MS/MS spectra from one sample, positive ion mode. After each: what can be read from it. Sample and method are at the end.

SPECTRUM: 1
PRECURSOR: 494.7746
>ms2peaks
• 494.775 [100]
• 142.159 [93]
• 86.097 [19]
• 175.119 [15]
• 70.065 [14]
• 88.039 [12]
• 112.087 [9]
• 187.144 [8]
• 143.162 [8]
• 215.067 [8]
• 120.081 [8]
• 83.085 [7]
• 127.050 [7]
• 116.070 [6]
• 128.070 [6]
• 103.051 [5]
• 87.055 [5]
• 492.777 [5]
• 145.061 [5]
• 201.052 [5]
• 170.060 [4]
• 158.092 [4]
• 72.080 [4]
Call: Low-mass fragments fit 142.159 C9H20N+, 112.087 C5H10N3+, 88.039 C3H6NO2+, 86.097 C5H12N+, 70.065 C4H8N+. Often a marker: 86.097 (leucine or isoleucine immonium); isomers are possible. Formula: undetermined. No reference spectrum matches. It comes off at 439 s.

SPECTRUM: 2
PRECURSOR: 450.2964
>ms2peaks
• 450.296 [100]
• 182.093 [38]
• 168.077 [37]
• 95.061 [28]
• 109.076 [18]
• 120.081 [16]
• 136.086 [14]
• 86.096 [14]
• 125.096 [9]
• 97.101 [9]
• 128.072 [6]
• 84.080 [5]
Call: Low-mass fragments fit 168.077 C7H10N3O2+, 136.086 C7H10N3+, 120.081 C8H10N+, 109.076 C6H9N2+, 95.061 C5H7N2+. Often a marker: 120.081 (phenylalanine immonium); isomers are possible. Tentative formulas, best first: C24H40N3O5+ (score 0.44, explains 94%). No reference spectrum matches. It comes off at 440 s.

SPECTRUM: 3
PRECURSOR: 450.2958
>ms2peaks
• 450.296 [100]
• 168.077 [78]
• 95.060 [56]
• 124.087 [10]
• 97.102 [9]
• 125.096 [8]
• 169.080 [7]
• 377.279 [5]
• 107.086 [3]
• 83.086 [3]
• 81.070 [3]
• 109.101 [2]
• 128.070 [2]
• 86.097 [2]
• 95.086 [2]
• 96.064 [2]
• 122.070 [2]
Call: Tentative formulas, best first: C24H40N3O5+ (score 0.74, explains 80%). The first would be C24H39N3O5 as [M+H]+. If C24H40N3O5+: fragments: 168.077 C7H10N3O2+, 95.060 C5H7N2+. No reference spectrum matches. It comes off at 468 s.

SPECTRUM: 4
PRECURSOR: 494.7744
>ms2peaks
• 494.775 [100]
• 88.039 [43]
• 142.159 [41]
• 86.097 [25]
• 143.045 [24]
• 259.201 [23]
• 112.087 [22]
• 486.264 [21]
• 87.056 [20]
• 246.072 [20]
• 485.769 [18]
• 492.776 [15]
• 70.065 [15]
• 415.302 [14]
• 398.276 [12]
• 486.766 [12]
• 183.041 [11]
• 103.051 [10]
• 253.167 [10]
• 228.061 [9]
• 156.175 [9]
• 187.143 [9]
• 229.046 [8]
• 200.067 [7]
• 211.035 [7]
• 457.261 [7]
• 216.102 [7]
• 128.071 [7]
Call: Low-mass fragments fit 143.045 C5H7N2O3+, 142.159 C9H20N+, 88.039 C3H6NO2+, 87.056 C3H7N2O+, 86.097 C5H12N+. Often a marker: 86.097 (leucine or isoleucine immonium); isomers are possible. Formula: undetermined. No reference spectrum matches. It comes off at 470 s.

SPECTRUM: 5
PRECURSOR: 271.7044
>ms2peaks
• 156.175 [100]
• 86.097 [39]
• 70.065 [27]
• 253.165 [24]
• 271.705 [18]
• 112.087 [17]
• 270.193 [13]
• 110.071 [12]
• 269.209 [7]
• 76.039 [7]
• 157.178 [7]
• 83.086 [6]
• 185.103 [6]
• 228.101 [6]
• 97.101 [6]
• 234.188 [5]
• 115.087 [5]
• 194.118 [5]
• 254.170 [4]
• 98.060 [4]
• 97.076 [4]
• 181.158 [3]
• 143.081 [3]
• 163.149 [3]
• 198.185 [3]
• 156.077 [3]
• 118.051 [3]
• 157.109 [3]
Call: Low-mass fragments fit 70.065 C4H8N+. Often a marker: 70.065 (proline immonium); isomers are possible. Formula: undetermined. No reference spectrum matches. It comes off at 472 s.

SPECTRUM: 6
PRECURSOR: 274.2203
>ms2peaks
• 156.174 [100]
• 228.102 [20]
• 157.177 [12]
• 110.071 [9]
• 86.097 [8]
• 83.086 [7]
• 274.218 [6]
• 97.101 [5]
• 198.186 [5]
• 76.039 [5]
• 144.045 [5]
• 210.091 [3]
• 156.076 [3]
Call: C14H29N2O3+; most likely C14H28N2O3 as [M+H]+. No structure assigned. Likely class: Carboxylic acids and derivatives. The selected precursor is its M+1 isotope peak. Estimated probability 0.88. It comes off at 474 s.

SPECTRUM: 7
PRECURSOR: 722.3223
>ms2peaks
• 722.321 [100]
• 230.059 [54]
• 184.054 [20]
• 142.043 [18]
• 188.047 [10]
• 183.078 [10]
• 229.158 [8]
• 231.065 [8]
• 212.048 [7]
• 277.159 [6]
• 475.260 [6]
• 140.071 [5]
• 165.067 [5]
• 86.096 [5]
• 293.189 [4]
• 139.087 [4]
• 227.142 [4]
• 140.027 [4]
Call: Low-mass fragments fit 140.071 C7H10NO2+, 139.087 C7H11N2O+, 86.096 C5H12N+. Formula: undetermined. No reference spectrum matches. It comes off at 476 s.

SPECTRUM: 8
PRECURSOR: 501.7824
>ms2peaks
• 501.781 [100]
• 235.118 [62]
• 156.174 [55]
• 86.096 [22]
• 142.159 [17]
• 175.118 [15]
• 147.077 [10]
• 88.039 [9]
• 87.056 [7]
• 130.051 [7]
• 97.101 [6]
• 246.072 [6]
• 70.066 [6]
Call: Low-mass fragments fit 156.174 C10H22N+, 147.077 C5H11N2O3+, 142.159 C9H20N+, 88.039 C3H6NO2+, 86.096 C5H12N+. Often a marker: 86.096 (leucine or isoleucine immonium); isomers are possible. Formula: undetermined. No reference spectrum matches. It comes off at 478 s.

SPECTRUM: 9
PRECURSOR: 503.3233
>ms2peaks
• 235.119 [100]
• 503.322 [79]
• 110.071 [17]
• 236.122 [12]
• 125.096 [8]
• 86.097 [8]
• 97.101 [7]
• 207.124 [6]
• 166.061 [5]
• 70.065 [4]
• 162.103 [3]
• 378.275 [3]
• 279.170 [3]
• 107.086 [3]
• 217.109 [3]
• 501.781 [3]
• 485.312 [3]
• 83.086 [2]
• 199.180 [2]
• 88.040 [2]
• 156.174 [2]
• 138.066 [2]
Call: Low-mass fragments fit 125.096 C8H13O+, 110.071 C5H8N3+, 97.101 C7H13+, 86.097 C5H12N+. Often a marker: 110.071 (histidine immonium); isomers are possible. Tentative formulas, best first: C27H43N4O5+ (score 0.16, explains 87%). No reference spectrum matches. It comes off at 499 s.

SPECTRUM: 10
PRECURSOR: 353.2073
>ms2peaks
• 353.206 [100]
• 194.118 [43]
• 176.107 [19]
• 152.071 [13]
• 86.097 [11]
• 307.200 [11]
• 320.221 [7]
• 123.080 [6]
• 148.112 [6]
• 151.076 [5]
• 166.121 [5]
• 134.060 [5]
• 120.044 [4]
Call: Fragments: 194.118 C11H16NO2+, 176.107 C11H14NO+. C18H29N2O5+; most likely C18H28N2O5 as [M+H]+. No structure assigned. Likely class: Carboxylic acids and derivatives. Estimated probability 0.82. It comes off at 500 s.

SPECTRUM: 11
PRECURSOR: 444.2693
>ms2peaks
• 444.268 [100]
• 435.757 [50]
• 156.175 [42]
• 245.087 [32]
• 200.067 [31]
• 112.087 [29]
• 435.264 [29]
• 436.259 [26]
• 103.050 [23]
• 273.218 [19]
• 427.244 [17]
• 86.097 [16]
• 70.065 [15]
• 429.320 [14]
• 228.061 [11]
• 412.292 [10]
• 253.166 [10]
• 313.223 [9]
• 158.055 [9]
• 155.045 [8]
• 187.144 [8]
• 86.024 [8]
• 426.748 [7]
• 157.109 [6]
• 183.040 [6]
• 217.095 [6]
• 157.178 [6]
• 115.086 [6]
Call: Low-mass fragments fit 156.175 C10H22N+, 112.087 C5H10N3+, 103.050 C3H7N2O2+, 86.097 C5H12N+, 70.065 C4H8N+. Often a marker: 86.097 (leucine or isoleucine immonium), 70.065 (proline immonium); isomers are possible. Formula: undetermined. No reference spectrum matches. It comes off at 500 s.

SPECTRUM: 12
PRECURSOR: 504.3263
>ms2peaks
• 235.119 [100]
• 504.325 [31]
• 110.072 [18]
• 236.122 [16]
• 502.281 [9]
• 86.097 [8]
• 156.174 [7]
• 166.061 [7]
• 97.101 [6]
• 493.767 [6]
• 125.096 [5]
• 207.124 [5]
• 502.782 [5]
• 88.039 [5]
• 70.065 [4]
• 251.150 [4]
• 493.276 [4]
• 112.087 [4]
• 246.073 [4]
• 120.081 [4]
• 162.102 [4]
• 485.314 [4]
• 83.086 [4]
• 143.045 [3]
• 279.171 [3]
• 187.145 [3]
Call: Low-mass fragments fit 156.174 C10H22N+, 125.096 C8H13O+, 97.101 C7H13+, 86.097 C5H12N+. Formula: undetermined. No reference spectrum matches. It comes off at 504 s.

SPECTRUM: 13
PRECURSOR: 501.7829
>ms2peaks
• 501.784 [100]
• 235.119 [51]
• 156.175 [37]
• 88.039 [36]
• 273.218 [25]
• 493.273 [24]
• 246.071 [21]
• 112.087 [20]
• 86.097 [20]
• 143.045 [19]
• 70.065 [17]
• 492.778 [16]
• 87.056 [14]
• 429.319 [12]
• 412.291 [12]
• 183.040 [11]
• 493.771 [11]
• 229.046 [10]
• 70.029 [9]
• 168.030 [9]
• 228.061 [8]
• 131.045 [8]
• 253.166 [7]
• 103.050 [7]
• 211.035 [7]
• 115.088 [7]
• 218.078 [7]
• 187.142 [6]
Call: Low-mass fragments fit 156.175 C10H22N+, 143.045 C5H7N2O3+, 112.087 C5H10N3+, 88.039 C3H6NO2+, 86.097 C5H12N+. Often a marker: 86.097 (leucine or isoleucine immonium); isomers are possible. Formula: undetermined. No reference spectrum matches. It comes off at 506 s.

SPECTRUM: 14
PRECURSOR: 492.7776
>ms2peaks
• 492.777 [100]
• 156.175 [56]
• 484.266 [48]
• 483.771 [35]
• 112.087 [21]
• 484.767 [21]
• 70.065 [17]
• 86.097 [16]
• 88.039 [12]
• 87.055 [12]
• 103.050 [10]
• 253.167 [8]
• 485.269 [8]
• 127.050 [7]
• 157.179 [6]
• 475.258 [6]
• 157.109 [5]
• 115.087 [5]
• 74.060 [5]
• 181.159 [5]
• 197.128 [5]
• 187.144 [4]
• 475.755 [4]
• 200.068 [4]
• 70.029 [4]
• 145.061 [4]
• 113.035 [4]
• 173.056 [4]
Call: Low-mass fragments fit 156.175 C10H22N+, 112.087 C5H10N3+, 88.039 C3H6NO2+, 86.097 C5H12N+, 70.065 C4H8N+. Often a marker: 86.097 (leucine or isoleucine immonium), 70.065 (proline immonium); isomers are possible. Formula: undetermined. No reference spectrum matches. It comes off at 510 s.

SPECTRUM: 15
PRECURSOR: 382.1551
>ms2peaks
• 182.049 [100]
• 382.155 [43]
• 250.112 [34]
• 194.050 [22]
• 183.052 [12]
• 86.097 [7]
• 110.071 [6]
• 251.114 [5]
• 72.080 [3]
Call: Losses from the precursor: C5H8O4 to 250.112. Fragment formulas: 250.112 C11H16N5S+, 194.050 C7H8N5S+, 182.049 C6H8N5S+. [M+H]+ of C16H23N5O4S, probably CSc1nc(NCC=C(C)C)c2ncn(C3OC(CO)C(O)C3O)c2n1. Likely class: Purine nucleosides. Estimated probability 0.76. It comes off at 514 s.
Candidates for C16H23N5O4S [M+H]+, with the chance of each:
- CSc1nc(NCC=C(C)C)c2ncn(C3OC(CO)C(O)C3O)c2n1: 0.76
- other: 0.24

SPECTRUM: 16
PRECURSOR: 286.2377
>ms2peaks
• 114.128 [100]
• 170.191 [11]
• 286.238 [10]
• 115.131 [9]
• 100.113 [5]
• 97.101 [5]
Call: Peaks explained: 170.191 C11H24N+, 114.128 C7H16N+, 100.113 C6H14N+, 97.101 C7H13+. C16H32NO3+; most likely C16H31NO3 as [M+H]+. No structure assigned. Estimated probability 0.77. It comes off at 517 s.
Candidates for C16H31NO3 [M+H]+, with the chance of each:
- 2-(octanoylamino)octanoic acid, CCCCCCCC(=O)NC(CCCCCC)C(=O)O: 0.36
- other: 0.64

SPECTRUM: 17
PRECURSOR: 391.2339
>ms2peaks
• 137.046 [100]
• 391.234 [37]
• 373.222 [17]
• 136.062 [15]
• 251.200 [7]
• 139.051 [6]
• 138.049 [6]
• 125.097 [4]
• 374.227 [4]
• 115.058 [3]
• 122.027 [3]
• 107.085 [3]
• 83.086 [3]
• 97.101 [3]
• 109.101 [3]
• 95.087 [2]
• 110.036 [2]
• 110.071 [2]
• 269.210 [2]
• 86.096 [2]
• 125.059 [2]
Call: Losses from the precursor: H2O to 373.222. Low-mass fragments fit 137.046 C5H5N4O+, 136.062 C5H6N5+. Often a marker: 136.062 (protonated adenine); isomers are possible. Tentative formulas, best first: C20H31N4O4+ (score 0.22, explains 60%). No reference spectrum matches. It comes off at 528 s.

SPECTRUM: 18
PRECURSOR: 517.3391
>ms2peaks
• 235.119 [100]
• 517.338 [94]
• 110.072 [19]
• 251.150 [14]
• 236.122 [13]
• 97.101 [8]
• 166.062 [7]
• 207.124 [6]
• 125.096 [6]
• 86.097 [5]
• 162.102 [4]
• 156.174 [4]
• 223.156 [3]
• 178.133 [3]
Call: Low-mass fragments fit 125.096 C8H13O+, 97.101 C7H13+, 86.097 C5H12N+. Formula: undetermined. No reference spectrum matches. It comes off at 528 s.

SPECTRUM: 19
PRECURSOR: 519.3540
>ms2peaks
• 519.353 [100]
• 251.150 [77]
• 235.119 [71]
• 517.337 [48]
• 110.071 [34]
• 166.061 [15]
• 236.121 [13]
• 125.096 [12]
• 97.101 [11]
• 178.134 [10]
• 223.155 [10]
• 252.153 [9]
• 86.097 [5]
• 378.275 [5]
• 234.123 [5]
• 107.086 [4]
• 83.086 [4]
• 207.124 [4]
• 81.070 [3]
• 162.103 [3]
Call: Low-mass fragments fit 125.096 C8H13O+, 110.071 C5H8N3+, 107.086 C8H11+, 97.101 C7H13+. Often a marker: 110.071 (histidine immonium); isomers are possible. Formula: undetermined. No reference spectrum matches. It comes off at 541 s.

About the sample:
Sample origin: Pseudoalteromonas
Mass spectrometer: impact II
Run details: material: bacterial culture from coral isolate; extract: dried (lyophilized) material
Keywords: microbeMAAST, Burkholderia, Virbrio
MassIVE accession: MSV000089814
